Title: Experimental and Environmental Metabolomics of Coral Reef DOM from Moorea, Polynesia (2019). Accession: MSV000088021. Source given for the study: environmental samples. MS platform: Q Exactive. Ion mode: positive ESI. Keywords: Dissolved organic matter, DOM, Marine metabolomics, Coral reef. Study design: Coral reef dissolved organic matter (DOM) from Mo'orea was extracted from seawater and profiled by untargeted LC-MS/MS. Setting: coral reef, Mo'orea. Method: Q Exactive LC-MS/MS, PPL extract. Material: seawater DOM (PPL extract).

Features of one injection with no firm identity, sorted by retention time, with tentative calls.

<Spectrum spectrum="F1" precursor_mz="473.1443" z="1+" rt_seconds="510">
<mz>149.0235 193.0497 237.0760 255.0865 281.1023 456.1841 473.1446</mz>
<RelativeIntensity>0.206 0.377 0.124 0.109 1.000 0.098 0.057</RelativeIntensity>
<label>"C8H5O3+" "C10H9O4+" "C12H13O5+" "C12H15O6+" "C14H17O6+" "" "C24H25O10+ (precursor)"</label>
</Spectrum>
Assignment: Likely formula C24H24O10 ([M+H]+, ion C24H25O10+). (p = 0.75).
Structure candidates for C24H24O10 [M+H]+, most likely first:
O=C1OCCOCCOC(=O)c2ccc(cc2)C(=O)OCCOCCOC(=O)c2ccc1cc2 18%
O=C1OCCOCCOC(=O)c2ccccc2C(=O)OCCOCCOC(=O)c2ccccc21 18%
O=C1OCCOCCOC(=O)c2cccc(c2)C(=O)OCCOCCOC(=O)c2cccc1c2 5%
something else 59%

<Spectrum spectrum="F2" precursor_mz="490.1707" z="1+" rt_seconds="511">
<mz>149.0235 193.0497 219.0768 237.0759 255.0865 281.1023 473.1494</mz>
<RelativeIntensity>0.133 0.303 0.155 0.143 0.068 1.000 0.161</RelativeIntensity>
<label>"C8H5O3+" "C10H9O4+" "" "C12H13O5+" "C12H15O6+" "C14H17O6+" ""</label>
</Spectrum>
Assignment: Ion formula probably C24H28NO10+. Another ion of the same compound would help confirm this. (p = 0.72)

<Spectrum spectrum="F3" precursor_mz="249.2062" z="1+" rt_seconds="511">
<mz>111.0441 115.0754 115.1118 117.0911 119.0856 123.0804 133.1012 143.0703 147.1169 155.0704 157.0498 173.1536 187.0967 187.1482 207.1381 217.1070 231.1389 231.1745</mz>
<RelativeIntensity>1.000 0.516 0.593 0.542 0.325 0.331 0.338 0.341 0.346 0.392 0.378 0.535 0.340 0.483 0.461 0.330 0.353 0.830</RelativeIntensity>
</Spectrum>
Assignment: Likely formula C13H28O4 ([M+H]+, ion C13H29O4+).

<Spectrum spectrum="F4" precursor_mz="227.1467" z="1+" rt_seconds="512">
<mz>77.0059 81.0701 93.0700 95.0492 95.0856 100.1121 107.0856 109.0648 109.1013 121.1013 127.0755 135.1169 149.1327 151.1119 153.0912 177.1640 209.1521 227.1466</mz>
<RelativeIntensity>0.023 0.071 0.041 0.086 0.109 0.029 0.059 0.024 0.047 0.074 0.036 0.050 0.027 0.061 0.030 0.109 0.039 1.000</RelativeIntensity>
<label>"C2H5OS+" "C6H9+" "C7H9+" "C6H7O+" "C7H11+" "" "C8H11+" "C7H9O+" "C8H13+" "C9H13+" "" "C10H15+ loss of C3H8OS" "C11H17+ loss of C2H6OS" "C10H15O+ loss of C3H8S" "" "C13H21+ loss of H2OS" "" "C13H23OS+ (precursor)"</label>
</Spectrum>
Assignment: Likely formula C13H22OS ([M+H]+, ion C13H23OS+). (p = 0.84)

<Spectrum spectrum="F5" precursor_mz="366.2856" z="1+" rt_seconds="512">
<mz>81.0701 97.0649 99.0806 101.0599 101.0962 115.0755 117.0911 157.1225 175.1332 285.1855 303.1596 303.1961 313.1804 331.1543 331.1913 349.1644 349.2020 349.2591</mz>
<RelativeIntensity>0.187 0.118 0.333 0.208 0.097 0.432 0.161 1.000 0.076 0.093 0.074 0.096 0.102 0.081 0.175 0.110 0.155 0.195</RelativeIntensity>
<label>"C6H9+" "C6H9O+" "C6H11O+" "C5H9O2+" "C6H13O+" "C6H11O2+" "C6H13O2+" "C9H17O2+" "C9H19O3+" "" "" "" "" "" "" "" "" "C18H37O6+ loss of NH3"</label>
</Spectrum>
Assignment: Likely formula C18H36O6 ([M+NH4]+, ion C18H40NO6+). (p = 0.82)

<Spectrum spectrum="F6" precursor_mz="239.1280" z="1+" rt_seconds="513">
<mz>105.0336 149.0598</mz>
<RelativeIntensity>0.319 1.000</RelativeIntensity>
<label>"C7H5O+" "C9H9O2+ loss of C4H10O2"</label>
</Spectrum>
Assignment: Tentatively 2-(2-ethoxyethoxy)ethyl benzoate, CCOCCOCCOC(=O)c1ccccc1 (C13H18O4, [M+H]+). Likely class: Benzene and substituted derivatives. (p = 0.55).
Structure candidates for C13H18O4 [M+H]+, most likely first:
2-(2-ethoxyethoxy)ethyl benzoate, CCOCCOCCOC(=O)c1ccccc1 55%
something else 45%

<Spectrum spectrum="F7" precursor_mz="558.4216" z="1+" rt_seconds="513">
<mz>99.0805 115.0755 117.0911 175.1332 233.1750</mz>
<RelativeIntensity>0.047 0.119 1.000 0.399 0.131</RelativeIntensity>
<label>"C6H11O+" "C6H11O2+" "C6H13O2+" "C9H19O3+" "C12H25O4+"</label>
</Spectrum>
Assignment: Tentatively PPG (9), CC(O)COC(C)COC(C)COC(C)COC(C)COC(C)COC(C)COC(C)COC(C)CO (C27H56O10, [M+NH4]+). Likely class: Organooxygen compounds. (p = 0.67).
Structure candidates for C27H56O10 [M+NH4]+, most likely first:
PPG (9), CC(O)COC(C)COC(C)COC(C)COC(C)COC(C)COC(C)COC(C)COC(C)CO 67%
something else 33%

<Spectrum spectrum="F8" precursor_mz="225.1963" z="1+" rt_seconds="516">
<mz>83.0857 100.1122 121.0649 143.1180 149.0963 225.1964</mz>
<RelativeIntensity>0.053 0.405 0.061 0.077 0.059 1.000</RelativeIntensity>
<label>"C6H11+" "C6H14N+" "C8H9O+" "C7H15N2O+ loss of C6H10" "" "C13H25N2O+ (precursor)"</label>
</Spectrum>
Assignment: Likely Dicyclohexylurea, O=C(NC1CCCCC1)NC1CCCCC1 or a close isomer (C13H24N2O, [M+H]+). (p = 0.77).
Structure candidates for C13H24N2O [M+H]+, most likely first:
Dicyclohexylurea, O=C(NC1CCCCC1)NC1CCCCC1 49%
something else 51%

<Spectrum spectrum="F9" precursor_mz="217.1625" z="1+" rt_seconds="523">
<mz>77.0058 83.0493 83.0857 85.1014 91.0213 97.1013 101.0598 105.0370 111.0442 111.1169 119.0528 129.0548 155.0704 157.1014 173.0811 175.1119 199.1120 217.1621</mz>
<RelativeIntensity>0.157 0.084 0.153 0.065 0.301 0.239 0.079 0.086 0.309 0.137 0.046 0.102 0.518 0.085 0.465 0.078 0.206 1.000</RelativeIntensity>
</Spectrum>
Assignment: Ion formula probably C12H25OS+. This scan alone may not settle the call.

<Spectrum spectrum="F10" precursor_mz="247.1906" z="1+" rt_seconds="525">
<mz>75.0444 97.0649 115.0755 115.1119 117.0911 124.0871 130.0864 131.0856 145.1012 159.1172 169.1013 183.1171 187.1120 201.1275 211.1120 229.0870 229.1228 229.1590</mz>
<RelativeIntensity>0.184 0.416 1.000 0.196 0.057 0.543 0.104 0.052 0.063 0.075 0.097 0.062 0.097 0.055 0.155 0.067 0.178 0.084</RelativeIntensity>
<label>"C3H7O2+" "C6H9O+" "C6H11O2+" "C7H15O+" "C6H13O2+" "" "" "C10H11+" "C11H13+" "C12H15+ loss of CH12O4" "" "" "" "" "" "" "" ""</label>
</Spectrum>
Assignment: Ion formula probably C13H27O4+. Another ion of the same compound would help confirm this. (p = 0.89)

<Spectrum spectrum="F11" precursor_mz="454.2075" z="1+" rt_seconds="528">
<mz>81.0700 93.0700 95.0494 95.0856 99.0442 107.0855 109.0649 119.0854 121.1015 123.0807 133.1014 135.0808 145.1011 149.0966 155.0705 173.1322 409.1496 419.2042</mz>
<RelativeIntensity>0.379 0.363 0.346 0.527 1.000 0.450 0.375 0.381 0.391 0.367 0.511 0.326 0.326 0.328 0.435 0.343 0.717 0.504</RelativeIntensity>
<label>"C6H9+" "C7H9+" "C6H7O+" "C7H11+" "C5H7O2+" "C8H11+" "C7H9O+" "C9H11+" "C9H13+" "C8H11O+" "C10H13+" "C9H11O+" "C11H13+" "C10H13O+" "C8H11O3+" "C13H17+" "C20H25O9+ loss of C2H7N" ""</label>
</Spectrum>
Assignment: Likely formula C22H28O9 ([M+NH4]+, ion C22H32NO9+). This scan alone may not settle the call. (p = 0.76)

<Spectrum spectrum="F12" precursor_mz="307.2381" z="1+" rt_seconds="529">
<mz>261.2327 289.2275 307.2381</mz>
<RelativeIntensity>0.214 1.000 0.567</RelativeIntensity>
<label>"C17H29N2+ loss of CH2O2" "C18H29N2O+ loss of H2O" "C18H31N2O2+ (precursor)"</label>
</Spectrum>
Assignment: Likely formula C18H30N2O2 ([M+H]+, ion C18H31N2O2+). (p = 0.80)

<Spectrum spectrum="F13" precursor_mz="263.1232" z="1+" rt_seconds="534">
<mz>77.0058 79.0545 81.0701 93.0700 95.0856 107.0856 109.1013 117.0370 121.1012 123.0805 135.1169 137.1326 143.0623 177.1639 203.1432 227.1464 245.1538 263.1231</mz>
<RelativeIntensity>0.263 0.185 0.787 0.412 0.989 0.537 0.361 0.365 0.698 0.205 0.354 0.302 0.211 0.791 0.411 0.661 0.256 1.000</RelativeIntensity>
<label>"C2H5OS+" "C6H7+" "C6H9+" "C7H9+" "C7H11+" "C8H11+" "C8H13+" "C5H9OS+" "C9H13+" "C8H11O+" "C10H15+" "C10H17+" "C8H12Cl+" "C13H21+ loss of H3ClOS" "" "C13H23OS+ loss of HCl" "" "C13H24ClOS+ (precursor)"</label>
</Spectrum>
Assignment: Ion formula probably C13H24ClOS+. (p = 0.53)

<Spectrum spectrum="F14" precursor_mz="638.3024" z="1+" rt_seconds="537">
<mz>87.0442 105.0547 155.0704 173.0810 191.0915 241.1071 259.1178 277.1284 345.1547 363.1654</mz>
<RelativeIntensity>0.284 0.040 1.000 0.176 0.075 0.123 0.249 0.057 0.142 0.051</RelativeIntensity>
<label>"C4H7O2+" "C4H9O3+" "C8H11O3+" "C8H13O4+" "C8H15O5+" "C12H17O5+" "C12H19O6+" "C12H21O7+" "C16H25O8+" "C16H27O9+"</label>
</Spectrum>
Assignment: [M+NH4]+ of C28H44O15, probably CC(O)CC(=O)OC(C)CC(=O)OC(C)CC(=O)OC(C)CC(=O)OC(C)CC(=O)OC(C)CC(=O)OC(C)CC(=O)O. Likely class: Carboxylic acids and derivatives. (p = 0.75).
Structure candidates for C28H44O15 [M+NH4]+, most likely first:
CC(O)CC(=O)OC(C)CC(=O)OC(C)CC(=O)OC(C)CC(=O)OC(C)CC(=O)OC(C)CC(=O)OC(C)CC(=O)O 75%
something else 25%

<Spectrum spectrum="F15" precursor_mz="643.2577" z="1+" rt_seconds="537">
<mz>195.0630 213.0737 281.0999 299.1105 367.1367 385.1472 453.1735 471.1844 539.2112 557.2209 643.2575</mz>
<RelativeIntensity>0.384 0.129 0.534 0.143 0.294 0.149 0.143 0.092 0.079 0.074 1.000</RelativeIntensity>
<label>"C8H12NaO4+" "C8H14NaO5+" "C12H18NaO6+" "C12H20NaO7+" "C16H24NaO8+" "C16H26NaO9+" "C20H30NaO10+" "C20H32NaO11+" "" "C24H38NaO13+ loss of C4H6O2" "C28H44NaO15+ (precursor)"</label>
</Spectrum>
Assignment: [M+Na]+ of C28H44O15, probably CC(O)CC(=O)OC(C)CC(=O)OC(C)CC(=O)OC(C)CC(=O)OC(C)CC(=O)OC(C)CC(=O)OC(C)CC(=O)O. (p = 0.79).
Structure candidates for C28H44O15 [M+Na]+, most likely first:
CC(O)CC(=O)OC(C)CC(=O)OC(C)CC(=O)OC(C)CC(=O)OC(C)CC(=O)OC(C)CC(=O)OC(C)CC(=O)O 79%
something else 21%

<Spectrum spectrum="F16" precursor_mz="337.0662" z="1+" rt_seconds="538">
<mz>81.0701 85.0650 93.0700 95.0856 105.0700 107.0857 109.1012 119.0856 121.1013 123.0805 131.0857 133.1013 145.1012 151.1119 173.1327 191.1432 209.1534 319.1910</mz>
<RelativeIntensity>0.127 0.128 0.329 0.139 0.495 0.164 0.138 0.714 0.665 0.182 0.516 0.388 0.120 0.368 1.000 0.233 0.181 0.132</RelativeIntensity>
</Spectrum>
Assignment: Fragments with one fitting formula: 133.1013 C10H13+, 131.0857 C10H11+, 123.0805 C8H11O+, 121.1013 C9H13+, 119.0856 C9H11+, 109.1012 C8H13+, 107.0857 C8H11+, 105.0700 C8H9+, 95.0856 C7H11+, 93.0700 C7H9+, 85.0650 C5H9O+, 81.0701 C6H9+. Formula candidates: C14H18BrN4O+ (score 0.10, explains 88%).

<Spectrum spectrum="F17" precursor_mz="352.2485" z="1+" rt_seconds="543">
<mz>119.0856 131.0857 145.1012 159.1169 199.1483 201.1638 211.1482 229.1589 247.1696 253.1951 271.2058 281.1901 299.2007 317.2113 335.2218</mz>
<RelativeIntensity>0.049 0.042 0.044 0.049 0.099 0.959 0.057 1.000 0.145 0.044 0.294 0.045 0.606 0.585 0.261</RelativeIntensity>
<label>"C9H11+" "C10H11+" "C11H13+" "C12H15+" "" "C15H21+" "" "" "C16H23O2+" "C19H25+ loss of CH9NO4" "C19H27O+ loss of CH7NO3" "C20H25O+ loss of H9NO3" "C20H27O2+ loss of 2 H2O + NH3" "C20H29O3+ loss of H2O + NH3" "C20H31O4+ loss of NH3"</label>
</Spectrum>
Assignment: Likely formula C20H30O4 ([M+NH4]+, ion C20H34NO4+). (p = 0.99)

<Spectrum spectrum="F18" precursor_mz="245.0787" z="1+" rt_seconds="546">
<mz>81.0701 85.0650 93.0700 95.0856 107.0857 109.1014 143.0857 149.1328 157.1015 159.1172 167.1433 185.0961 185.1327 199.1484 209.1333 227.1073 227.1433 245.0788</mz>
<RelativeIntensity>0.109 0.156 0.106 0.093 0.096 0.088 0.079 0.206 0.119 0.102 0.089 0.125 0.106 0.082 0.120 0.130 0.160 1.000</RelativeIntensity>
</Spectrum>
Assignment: Ion formula probably C12H14NaO4+. This scan alone may not settle the call.

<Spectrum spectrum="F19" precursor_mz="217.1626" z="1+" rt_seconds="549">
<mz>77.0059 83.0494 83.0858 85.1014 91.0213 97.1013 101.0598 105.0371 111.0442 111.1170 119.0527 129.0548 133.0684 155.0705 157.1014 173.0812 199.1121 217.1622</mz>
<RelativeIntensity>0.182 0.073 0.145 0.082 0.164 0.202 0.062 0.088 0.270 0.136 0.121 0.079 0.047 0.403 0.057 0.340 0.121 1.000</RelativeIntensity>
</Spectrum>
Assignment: Ion formula C12H25OS+; adduct and structure open. This scan alone may not settle the call.

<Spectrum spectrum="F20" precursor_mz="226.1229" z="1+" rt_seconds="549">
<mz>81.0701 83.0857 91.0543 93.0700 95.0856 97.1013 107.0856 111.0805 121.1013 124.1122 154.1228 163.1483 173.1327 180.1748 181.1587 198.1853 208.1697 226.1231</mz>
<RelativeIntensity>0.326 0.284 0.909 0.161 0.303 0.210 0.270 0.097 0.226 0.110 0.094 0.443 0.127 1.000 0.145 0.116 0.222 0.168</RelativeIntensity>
<label>"C6H9+" "C6H11+" "C7H7+" "C7H9+" "C7H11+" "" "C8H11+" "C7H11O+" "C9H13+" "" "" "" "" "" "" "" "" "C15H16NO+ (precursor)"</label>
</Spectrum>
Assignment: Ion formula C15H16NO+; adduct and structure open. (p = 0.91)

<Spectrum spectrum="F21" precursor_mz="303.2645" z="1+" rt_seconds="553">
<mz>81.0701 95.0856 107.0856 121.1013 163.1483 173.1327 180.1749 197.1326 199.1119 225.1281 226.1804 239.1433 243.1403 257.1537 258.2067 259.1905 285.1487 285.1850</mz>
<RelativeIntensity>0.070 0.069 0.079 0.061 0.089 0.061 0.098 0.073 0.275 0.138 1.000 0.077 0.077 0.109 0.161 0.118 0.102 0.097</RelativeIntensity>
<label>"C6H9+" "C7H11+" "C8H11+" "C9H13+" "C12H19+" "" "" "" "" "" "C13H24NO2+ loss of C3H11NO" "" "" "" "C14H28NO3+ loss of C2H7N" "" "" ""</label>
</Spectrum>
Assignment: Ion formula probably C16H35N2O3+. (p = 0.60)

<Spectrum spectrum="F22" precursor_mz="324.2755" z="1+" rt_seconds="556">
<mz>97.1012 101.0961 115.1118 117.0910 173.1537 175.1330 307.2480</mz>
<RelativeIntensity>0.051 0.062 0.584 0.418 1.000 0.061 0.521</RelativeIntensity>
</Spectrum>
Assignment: Neutral losses: NH3 to 307.2480. Fragments with one fitting formula: 117.0910 C6H13O2+, 115.1118 C7H15O+, 101.0961 C6H13O+, 97.1012 C7H13+.

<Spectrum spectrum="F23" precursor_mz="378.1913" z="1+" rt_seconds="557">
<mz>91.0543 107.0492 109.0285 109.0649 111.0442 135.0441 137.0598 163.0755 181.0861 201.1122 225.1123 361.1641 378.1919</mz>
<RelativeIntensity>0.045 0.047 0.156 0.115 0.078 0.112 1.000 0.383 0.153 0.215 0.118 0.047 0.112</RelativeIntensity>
<label>"C7H7+" "C7H7O+" "C6H5O2+" "C7H9O+" "C6H7O2+" "C8H7O2+" "C8H9O2+" "C10H11O2+" "C10H13O3+" "C10H17O4+" "C12H17O4+" "C20H25O6+ loss of NH3" "C20H28NO6+ (precursor)"</label>
</Spectrum>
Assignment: Tentatively Dibenzo-18-crown-6, c1ccc2c(c1)OCCOCCOc1ccccc1OCCOCCO2 (C20H24O6, [M+NH4]+). (p = 0.69).
Structure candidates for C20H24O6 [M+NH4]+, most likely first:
Dibenzo-18-crown-6, c1ccc2c(c1)OCCOCCOc1ccccc1OCCOCCO2 69%
c1ccc2c(c1)OCCOCCOCCOc1ccccc1OCCO2 7%
something else 24%

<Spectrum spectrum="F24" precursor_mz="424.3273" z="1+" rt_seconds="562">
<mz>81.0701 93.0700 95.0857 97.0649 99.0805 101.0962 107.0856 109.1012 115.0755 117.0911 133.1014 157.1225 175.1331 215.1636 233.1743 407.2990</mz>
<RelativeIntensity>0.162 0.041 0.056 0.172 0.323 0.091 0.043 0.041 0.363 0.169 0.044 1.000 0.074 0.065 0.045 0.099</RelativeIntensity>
<label>"C6H9+" "C7H9+" "C7H11+" "C6H9O+" "C6H11O+" "C6H13O+" "C8H11+" "C8H13+" "C6H11O2+" "C6H13O2+" "C10H13+" "C9H17O2+" "C9H19O3+" "C12H23O3+" "C12H25O4+" ""</label>
</Spectrum>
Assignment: Tentatively C=CCOCC(C)OCC(C)OCC(C)OCC(C)OCC(C)OCC(C)O or a related isomer (C21H42O7, [M+NH4]+). Likely class: Organooxygen compounds. (p = 0.51).
Structure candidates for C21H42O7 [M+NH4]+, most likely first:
C=CCOCC(C)OCC(C)OCC(C)OCC(C)OCC(C)OCC(C)O 41%
something else 59%

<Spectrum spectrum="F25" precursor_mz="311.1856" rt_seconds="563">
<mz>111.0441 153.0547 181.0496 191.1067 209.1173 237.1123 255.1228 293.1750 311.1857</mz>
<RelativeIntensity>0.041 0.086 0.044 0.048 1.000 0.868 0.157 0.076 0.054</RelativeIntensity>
<label>"C6H7O2+" "C8H9O3+" "C9H9O4+" "C12H15O2+" "C12H17O3+" "C13H17O4+ loss of C4H10O" "C13H19O5+ loss of C4H8" "C17H25O4+ loss of H2O" "C17H27O5+ (precursor)"</label>
</Spectrum>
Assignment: Likely formula C17H26O5 ([M+H]+, ion C17H27O5+). (p = 0.83)
